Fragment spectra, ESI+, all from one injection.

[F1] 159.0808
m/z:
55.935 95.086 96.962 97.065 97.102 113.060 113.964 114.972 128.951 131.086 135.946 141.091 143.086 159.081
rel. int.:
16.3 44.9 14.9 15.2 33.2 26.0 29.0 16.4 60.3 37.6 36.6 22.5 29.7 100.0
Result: Low-mass fragments fit 143.086 C11H11+, 131.086 C10H11+, 97.102 C7H13+, 95.086 C7H11+. Formula: undetermined. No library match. Eluted at 1785 s.

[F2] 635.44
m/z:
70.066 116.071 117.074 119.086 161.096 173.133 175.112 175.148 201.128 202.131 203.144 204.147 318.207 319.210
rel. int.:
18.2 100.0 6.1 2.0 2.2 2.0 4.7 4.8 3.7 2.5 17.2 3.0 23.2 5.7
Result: Low-mass fragments fit 116.071 C5H10NO2+, 70.066 C4H8N+. Commonly read as 70.066 (proline immonium), though other structures fit. Formula: undetermined. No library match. Eluted at 1784 s.

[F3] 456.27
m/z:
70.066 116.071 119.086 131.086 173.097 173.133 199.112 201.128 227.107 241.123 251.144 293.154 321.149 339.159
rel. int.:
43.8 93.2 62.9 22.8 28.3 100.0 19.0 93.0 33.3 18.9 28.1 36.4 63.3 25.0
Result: Low-mass fragments fit 131.086 C10H11+, 119.086 C9H11+, 116.071 C5H10NO2+, 70.066 C4H8N+. Commonly read as 70.066 (proline immonium), though other structures fit. Formula: undetermined. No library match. Eluted at 1784 s.

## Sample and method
Organism or sample type: Aspergillus aculeatus
Acquired on: Q Exactive
Study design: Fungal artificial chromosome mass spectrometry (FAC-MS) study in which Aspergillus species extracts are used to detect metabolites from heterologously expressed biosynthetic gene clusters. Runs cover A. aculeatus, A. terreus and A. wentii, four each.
Data set: FAC-MS A terreus
Accession: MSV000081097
